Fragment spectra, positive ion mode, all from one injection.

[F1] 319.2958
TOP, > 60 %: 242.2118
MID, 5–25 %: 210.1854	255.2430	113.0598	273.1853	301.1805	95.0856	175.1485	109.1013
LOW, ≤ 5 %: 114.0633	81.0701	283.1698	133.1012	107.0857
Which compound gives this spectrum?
Fragments with one fitting formula: 113.0598 C6H9O2+, 109.1013 C8H13+, 95.0856 C7H11+. Candidate ion formulas, none certain: C17H39N2O3+, score 0.10. RT 9.4 min.

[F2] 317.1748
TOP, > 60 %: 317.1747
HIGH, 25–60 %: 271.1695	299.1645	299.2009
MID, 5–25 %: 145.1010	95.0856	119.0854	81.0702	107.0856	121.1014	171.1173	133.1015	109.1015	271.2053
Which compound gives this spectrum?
C19H25O4+; most likely C19H24O4 as [M+H]+. No structure assigned. RT 9.4 min.
Peaks:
- 81.0702 = C6H9+
- 95.0856 = C7H11+
- 107.0856 = C8H11+
- 109.1015 = C8H13+
- 119.0854 = C9H11+ loss of C10H14O4
- 121.1014 = C9H13+ loss of C10H12O4
- 133.1015 = C10H13+ loss of C9H12O4
- 145.1010 = C11H13+ loss of C8H12O4
- 171.1173 = C13H15+ loss of C6H10O4
- 271.1695 = C18H23O2+ loss of CH2O2
- 299.1645 = C19H23O3+ loss of H2O
- 317.1747 = C19H25O4+ precursor

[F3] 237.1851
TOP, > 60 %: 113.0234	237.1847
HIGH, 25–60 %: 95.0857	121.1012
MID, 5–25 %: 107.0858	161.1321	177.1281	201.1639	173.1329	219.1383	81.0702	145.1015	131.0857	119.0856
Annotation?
Composition C15H25O2+; not identified further. RT 9.4 min.
Peaks:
- 81.0702 = C6H9+ loss of C9H16O2
- 95.0857 = C7H11+ loss of C8H14O2
- 107.0858 = C8H11+ loss of C7H14O2
- 119.0856 = C9H11+ loss of C6H14O2
- 121.1012 = C9H13+ loss of C6H12O2
- 161.1321 = C12H17+ loss of C3H8O2
- 173.1329 = C13H17+ loss of C2H8O2
- 177.1281 = C12H17O+ loss of C3H8O
- 201.1639 = C15H21+ loss of 2 H2O
- 237.1847 = C15H25O2+ precursor

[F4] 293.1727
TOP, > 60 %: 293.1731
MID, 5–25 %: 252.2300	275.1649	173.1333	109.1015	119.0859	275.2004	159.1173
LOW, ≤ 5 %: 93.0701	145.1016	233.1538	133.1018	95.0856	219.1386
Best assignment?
C15H26NaO4+; most likely C15H26O4 as [M+Na]+. No structure assigned. This ion alone may not settle the call. RT 9.4 min.
Peaks:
- 93.0701 = C7H9+
- 95.0856 = C7H11+ loss of C8H15NaO4
- 109.1015 = C8H13+ loss of C7H13NaO4
- 119.0859 = C9H11+ loss of C6H15NaO4
- 133.1018 = C10H13+ loss of C5H13NaO4
- 145.1016 = C11H13+ loss of C4H13NaO4
- 159.1173 = C12H15+ loss of C3H11NaO4
- 173.1333 = C13H17+ loss of C2H9NaO4
- 219.1386 = C14H19O2+ loss of CH7NaO2
- 233.1538 = C15H21O2+ loss of H5NaO2
- 293.1731 = C15H26NaO4+ precursor

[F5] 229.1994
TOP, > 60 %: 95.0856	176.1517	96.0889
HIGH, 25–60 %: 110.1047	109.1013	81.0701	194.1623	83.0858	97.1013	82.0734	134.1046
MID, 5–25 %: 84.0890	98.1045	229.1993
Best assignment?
Composition C13H26NO2+; not identified further. What was isolated is the M+1 isotope of that ion. RT 9.4 min.

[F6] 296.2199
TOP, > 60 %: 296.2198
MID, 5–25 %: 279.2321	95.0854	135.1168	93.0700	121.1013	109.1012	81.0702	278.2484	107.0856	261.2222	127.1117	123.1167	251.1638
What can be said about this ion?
Composition C15H31NNaO3+; not identified further. This ion alone may not settle the call. RT 9.5 min.
Peaks:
- 81.0702 = C6H9+
- 93.0700 = C7H9+
- 95.0854 = C7H11+
- 107.0856 = C8H11+ loss of C7H20NNaO3
- 109.1012 = C8H13+ loss of C7H18NNaO3
- 121.1013 = C9H13+ loss of C6H18NNaO3
- 123.1167 = C9H15+ loss of C6H16NNaO3
- 127.1117 = C8H15O+ loss of C7H16NNaO2
- 135.1168 = C10H15+ loss of C5H16NNaO3
- 296.2198 = C15H31NNaO3+ precursor

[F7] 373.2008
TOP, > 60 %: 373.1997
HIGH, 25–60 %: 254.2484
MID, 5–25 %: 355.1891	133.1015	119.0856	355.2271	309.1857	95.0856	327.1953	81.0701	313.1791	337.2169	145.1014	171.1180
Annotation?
Composition C22H29O5+; not identified further. RT 9.5 min.
Peaks:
- 81.0701 = C6H9+
- 95.0856 = C7H11+
- 119.0856 = C9H11+
- 133.1015 = C10H13+
- 145.1014 = C11H13+
- 309.1857 = C21H25O2+ loss of CH2O2 + H2O
- 313.1791 = C20H25O3+ loss of C2H4O2
- 327.1953 = C21H27O3+ loss of CH2O2
- 373.1997 = C22H29O5+ precursor

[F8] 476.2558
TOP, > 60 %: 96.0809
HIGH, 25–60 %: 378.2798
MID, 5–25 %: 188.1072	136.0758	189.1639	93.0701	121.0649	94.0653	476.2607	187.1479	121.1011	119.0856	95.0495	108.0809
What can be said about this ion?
Neutral losses: H3PO4 to 378.2798. Fragments with one fitting formula: 136.0758 C8H10NO+, 121.1011 C9H13+, 121.0649 C8H9O+, 119.0856 C9H11+, 108.0809 C7H10N+, 96.0809 C6H10N+, 95.0495 C6H7O+, 94.0653 C6H8N+, 93.0701 C7H9+. Often a marker: 136.0758 (tyrosine immonium); isomers are possible. Candidate ion formulas, none certain: C26H39NO5P+, score 0.26. RT 9.5 min.

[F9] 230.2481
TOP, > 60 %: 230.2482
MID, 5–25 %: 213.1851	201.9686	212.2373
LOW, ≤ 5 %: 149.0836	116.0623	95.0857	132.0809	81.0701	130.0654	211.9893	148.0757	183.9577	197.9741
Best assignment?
Best ion formula, uncertain: C14H32NO+. A better scan would help confirm this. RT 9.6 min.

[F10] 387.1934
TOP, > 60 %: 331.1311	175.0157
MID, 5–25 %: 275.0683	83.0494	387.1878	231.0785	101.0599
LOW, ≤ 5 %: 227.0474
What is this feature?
Neutral losses: C4H8 to 331.1311. Candidate ion formulas, none certain: C19H32O6P+, score 0.55; C24H28NaO3+, score 0.08. If right, neutral C19H31O6P, [M+H]+. Assuming C19H32O6P+: assigned ions: 331.1311 C15H24O6P+, 275.0683 C11H16O6P+, 231.0785 C10H16O4P+, 227.0474 C10H12O4P+, 175.0157 C6H8O4P+, 101.0599 C5H9O2+, 83.0494 C5H7O+. RT 9.6 min.

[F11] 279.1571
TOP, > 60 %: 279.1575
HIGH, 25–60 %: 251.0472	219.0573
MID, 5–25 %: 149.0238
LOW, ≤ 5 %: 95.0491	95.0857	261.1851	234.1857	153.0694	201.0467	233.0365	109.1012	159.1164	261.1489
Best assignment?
Best ion formula, uncertain: C14H24NaO4+. RT 9.6 min.

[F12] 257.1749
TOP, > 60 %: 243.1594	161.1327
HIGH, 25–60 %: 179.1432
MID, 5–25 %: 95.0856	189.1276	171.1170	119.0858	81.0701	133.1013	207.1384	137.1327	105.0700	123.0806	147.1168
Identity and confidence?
A weak lead: FA 13:2;O2 methyl ester, C14H24O4, [M+H]+. RT 9.6 min.
Peaks:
- 81.0701 = C6H9+ loss of C8H16O4
- 95.0856 = C7H11+ loss of C7H14O4
- 105.0700 = C8H9+ loss of C6H16O4
- 119.0858 = C9H11+ loss of C5H14O4
- 123.0806 = C8H11O+ loss of C6H14O3
- 133.1013 = C10H13+ loss of C4H12O4
- 137.1327 = C10H17+ loss of C4H8O4
- 147.1168 = C11H15+ loss of C3H10O4
- 161.1327 = C12H17+ loss of C2H8O4
- 171.1170 = C13H15+ loss of CH10O4
- 179.1432 = C12H19O+ loss of C2H6O3
- 189.1276 = C13H17O+ loss of CH8O3
- 207.1384 = C13H19O2+ loss of CH6O2
- 243.1594 = C13H23O4+ loss of CH2

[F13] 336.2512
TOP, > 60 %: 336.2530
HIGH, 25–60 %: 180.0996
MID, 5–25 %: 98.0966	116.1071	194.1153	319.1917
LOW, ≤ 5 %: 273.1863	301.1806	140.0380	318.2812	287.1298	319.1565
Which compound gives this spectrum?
Best ion formula, uncertain: C18H35NNaO3+. A better scan would help confirm this. RT 9.6 min.
Peaks:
- 98.0966 = C6H12N+
- 116.1071 = C6H14NO+
- 180.0996 = C8H15NNaO2+ loss of C10H20O
- 194.1153 = C9H17NNaO2+ loss of C9H18O
- 336.2530 = C18H35NNaO3+ precursor

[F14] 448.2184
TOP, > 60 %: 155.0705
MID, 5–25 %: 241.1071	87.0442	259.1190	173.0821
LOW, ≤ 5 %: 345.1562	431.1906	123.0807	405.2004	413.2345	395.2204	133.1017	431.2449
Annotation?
[M+NH4]+ of C20H30O10; best candidate, uncertain: CC1CC(=O)OC(C)CC(=O)OC(C)CC(=O)OC(C)CC(=O)OC(C)CC(=O)O1. RT 9.7 min.
Structure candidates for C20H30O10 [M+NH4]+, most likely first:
- CC1CC(=O)OC(C)CC(=O)OC(C)CC(=O)OC(C)CC(=O)OC(C)CC(=O)O1, p=64%
- CCC1OC(=O)C(CC)OC(=O)C(CC)OC(=O)C(CC)OC(=O)C(CC)OC1=O, p=3%
- not listed, p=33%
Peaks:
- 87.0442 = C4H7O2+
- 123.0807 = C8H11O+
- 155.0705 = C8H11O3+
- 241.1071 = C12H17O5+
- 431.1906 = C20H31O10+ loss of NH3

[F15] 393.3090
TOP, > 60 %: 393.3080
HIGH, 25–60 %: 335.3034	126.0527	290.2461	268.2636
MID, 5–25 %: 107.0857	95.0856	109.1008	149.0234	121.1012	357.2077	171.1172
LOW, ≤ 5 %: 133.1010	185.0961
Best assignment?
[M+Na]+ of C21H42N2O3; a weak lead is Myristamidopropyl betaine, CCCCCCCCCCCCCC(=O)NCCC[N+](C)(C)CC(=O)[O-] or something close to it. Class: Carboxylic acids and derivatives. RT 9.7 min.
Structure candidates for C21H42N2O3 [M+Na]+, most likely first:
- Myristamidopropyl betaine, CCCCCCCCCCCCCC(=O)NCCC[N+](C)(C)CC(=O)[O-], p=64%
- not listed, p=36%
Peaks:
- 95.0856 = C7H11+
- 107.0857 = C8H11+
- 109.1008 = C8H13+
- 121.1012 = C9H13+
- 126.0527 = C4H9NNaO2+
- 133.1010 = C10H13+
- 171.1172 = C13H15+
- 268.2636 = C17H34NO+ loss of C4H8NNaO2
- 290.2461 = C17H33NNaO+ loss of C4H9NO2
- 335.3034 = C19H40N2NaO+ loss of C2H2O2
- 393.3080 = C21H42N2NaO3+ precursor

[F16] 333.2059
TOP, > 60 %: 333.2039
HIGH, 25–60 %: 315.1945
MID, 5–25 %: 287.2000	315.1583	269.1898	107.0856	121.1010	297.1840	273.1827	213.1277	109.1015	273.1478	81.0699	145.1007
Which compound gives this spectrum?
Neutral losses: H2O to 315.1945, 2 H2O to 297.1840, CH2O2 to 287.2000, CH2O2 + H2O to 269.1898. Fragments with one fitting formula: 121.1010 C9H13+, 109.1015 C8H13+, 107.0856 C8H11+, 81.0699 C6H9+. RT 9.7 min.

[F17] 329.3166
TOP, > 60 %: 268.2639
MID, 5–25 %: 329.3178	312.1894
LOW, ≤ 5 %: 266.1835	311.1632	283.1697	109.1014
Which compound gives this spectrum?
[M+H]+ of C19H40N2O2; a weak lead is N,N-dimethyl-3-(tetradecanoylamino)propan-1-amine oxide, CCCCCCCCCCCCCC(=O)NCCC[N+](C)(C)[O-] or something close to it. RT 9.8 min.
Structure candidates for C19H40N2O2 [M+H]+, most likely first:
- N,N-dimethyl-3-(tetradecanoylamino)propan-1-amine oxide, CCCCCCCCCCCCCC(=O)NCCC[N+](C)(C)[O-], p=30%
- not listed, p=70%
Peaks:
- 268.2639 = C17H34NO+ loss of C2H7NO
- 329.3178 = C19H41N2O2+ precursor

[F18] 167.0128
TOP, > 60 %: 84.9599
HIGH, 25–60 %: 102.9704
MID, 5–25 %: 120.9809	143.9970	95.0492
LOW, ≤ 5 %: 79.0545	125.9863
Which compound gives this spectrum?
Reads as inorganic or metal-containing ion. RT 9.8 min.

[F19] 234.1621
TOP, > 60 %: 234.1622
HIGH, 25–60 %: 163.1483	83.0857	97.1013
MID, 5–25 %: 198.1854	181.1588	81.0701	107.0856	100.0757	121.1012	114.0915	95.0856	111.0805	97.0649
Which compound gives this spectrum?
Best ion formula, uncertain: C12H25ClNO+. RT 9.8 min.
Peaks:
- 81.0701 = C6H9+ loss of C6H16ClNO
- 83.0857 = C6H11+ loss of C6H14ClNO
- 95.0856 = C7H11+ loss of C5H14ClNO
- 97.0649 = C6H9O+ loss of C6H16ClN
- 97.1013 = C7H13+ loss of C5H12ClNO
- 100.0757 = C5H10NO+ loss of C7H15Cl
- 107.0856 = C8H11+ loss of C4H14ClNO
- 111.0805 = C7H11O+ loss of C5H14ClN
- 114.0915 = C6H12NO+ loss of C6H13Cl
- 121.1012 = C9H13+ loss of C3H12ClNO
- 198.1854 = C12H24NO+ loss of HCl
- 234.1622 = C12H25ClNO+ precursor

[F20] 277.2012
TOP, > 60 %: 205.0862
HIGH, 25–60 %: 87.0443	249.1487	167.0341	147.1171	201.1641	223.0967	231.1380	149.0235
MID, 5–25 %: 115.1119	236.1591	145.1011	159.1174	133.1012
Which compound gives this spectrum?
Composition C14H29O5+; not identified further. A better scan would help confirm this. RT 9.9 min.

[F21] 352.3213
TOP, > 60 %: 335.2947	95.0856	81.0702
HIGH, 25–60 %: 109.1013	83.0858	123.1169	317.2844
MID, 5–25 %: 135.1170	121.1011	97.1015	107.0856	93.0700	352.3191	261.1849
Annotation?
A weak lead: FA 22:3, C22H38O2, [M+NH4]+. RT 9.9 min.
Peaks:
- 81.0702 = C6H9+
- 83.0858 = C6H11+
- 93.0700 = C7H9+
- 95.0856 = C7H11+
- 97.1015 = C7H13+
- 107.0856 = C8H11+
- 109.1013 = C8H13+
- 121.1011 = C9H13+
- 123.1169 = C9H15+
- 135.1170 = C10H15+
- 317.2844 = C22H37O+ loss of H2O + NH3
- 335.2947 = C22H39O2+ loss of NH3
- 352.3191 = C22H42NO2+ precursor

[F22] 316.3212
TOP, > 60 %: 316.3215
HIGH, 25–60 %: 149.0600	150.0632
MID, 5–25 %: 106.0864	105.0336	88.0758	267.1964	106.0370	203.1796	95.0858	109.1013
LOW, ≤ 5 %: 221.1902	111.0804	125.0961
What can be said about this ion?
Composition C19H42NO2+; not identified further. RT 9.9 min.

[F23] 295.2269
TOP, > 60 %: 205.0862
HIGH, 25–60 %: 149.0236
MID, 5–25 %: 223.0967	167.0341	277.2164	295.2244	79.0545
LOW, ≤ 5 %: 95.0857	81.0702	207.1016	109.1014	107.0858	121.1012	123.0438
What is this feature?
C18H31O3+; most likely C18H30O3 as [M+H]+. No structure assigned. Some main peaks are unassigned, so the spectrum may be mixed. RT 10.0 min.

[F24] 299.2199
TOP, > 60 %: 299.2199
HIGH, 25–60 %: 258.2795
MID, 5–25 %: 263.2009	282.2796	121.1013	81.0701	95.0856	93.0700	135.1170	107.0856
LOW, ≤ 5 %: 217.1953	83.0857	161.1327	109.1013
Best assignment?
C15H32NaO4+; most likely C15H32O4 as [M+Na]+. No structure assigned. This ion alone may not settle the call. RT 10.0 min.
Peaks:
- 81.0701 = C6H9+
- 83.0857 = C6H11+
- 93.0700 = C7H9+
- 95.0856 = C7H11+
- 107.0856 = C8H11+ loss of C7H21NaO4
- 109.1013 = C8H13+ loss of C7H19NaO4
- 121.1013 = C9H13+ loss of C6H19NaO4
- 135.1170 = C10H15+ loss of C5H17NaO4
- 161.1327 = C12H17+ loss of C3H15NaO4
- 299.2199 = C15H32NaO4+ precursor

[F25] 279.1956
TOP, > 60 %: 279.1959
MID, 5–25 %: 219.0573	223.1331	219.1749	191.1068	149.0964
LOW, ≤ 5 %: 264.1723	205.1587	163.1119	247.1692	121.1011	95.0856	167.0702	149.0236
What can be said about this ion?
C17H27O3+; most likely C17H26O3 as [M+H]+. No structure assigned. RT 10.1 min.
Peaks:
- 95.0856 = C7H11+ loss of C10H16O3
- 121.1011 = C9H13+ loss of C8H14O3
- 149.0964 = C10H13O+ loss of C7H14O2
- 163.1119 = C11H15O+ loss of C6H12O2
- 167.0702 = C9H11O3+ loss of C8H16
- 191.1068 = C12H15O2+ loss of C5H12O
- 205.1587 = C14H21O+ loss of C3H6O2
- 219.1749 = C15H23O+ loss of C2H4O2
- 223.1331 = C13H19O3+ loss of C4H8
- 247.1692 = C16H23O2+ loss of CH4O
- 264.1723 = C16H24O3+•
- 279.1959 = C17H27O3+ precursor

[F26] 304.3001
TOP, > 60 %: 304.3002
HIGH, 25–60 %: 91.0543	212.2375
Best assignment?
[M]+ of C21H38N: Benzododecinium, CCCCCCCCCCCC[N+](C)(C)Cc1ccccc1, or an isomer much like it. RT 10.1 min.
Structure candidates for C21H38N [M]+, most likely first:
- Benzododecinium, CCCCCCCCCCCC[N+](C)(C)Cc1ccccc1, p=97%
- not listed, p=3%
Peaks:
- 91.0543 = C7H7+
- 212.2375 = C14H30N+ loss of C7H8
- 304.3002 = C21H38N+ precursor

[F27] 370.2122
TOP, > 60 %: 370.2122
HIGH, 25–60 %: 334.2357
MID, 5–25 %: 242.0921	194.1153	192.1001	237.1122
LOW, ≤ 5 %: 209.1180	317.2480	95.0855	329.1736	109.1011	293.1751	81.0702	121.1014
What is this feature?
Best ion formula, uncertain: C18H34ClNNaO3+. RT 10.1 min.
Peaks:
- 81.0702 = C6H9+
- 95.0855 = C7H11+
- 109.1011 = C8H13+
- 121.1014 = C9H13+
- 192.1001 = C9H15NNaO2+ loss of C9H19ClO
- 194.1153 = C9H17NNaO2+ loss of C9H17ClO
- 242.0921 = C10H18ClNNaO2+ loss of C8H16O
- 334.2357 = C18H33NNaO3+ loss of HCl
- 370.2122 = C18H34ClNNaO3+ precursor

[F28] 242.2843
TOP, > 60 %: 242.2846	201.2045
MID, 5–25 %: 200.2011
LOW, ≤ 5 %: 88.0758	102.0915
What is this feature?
Composition C16H36N+; not identified further. RT 10.1 min.

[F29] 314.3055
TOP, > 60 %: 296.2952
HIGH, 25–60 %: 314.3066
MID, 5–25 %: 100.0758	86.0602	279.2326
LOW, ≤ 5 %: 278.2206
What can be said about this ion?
A weak lead: SPB 19:1;O2, C19H39NO2, [M+H]+. RT 10.1 min.
Peaks:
- 86.0602 = C4H8NO+
- 100.0758 = C5H10NO+
- 296.2952 = C19H38NO+ loss of H2O
- 314.3066 = C19H40NO2+ precursor

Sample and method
Source given for the study: environmental samples
MS platform: Q Exactive
Preparation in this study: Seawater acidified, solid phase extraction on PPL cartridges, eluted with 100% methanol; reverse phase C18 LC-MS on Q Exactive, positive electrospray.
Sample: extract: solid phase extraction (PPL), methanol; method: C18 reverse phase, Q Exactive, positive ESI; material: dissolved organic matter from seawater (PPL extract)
Study: Lab ETNP 2017 and 2018
Keywords: DOM, marine metabolomes
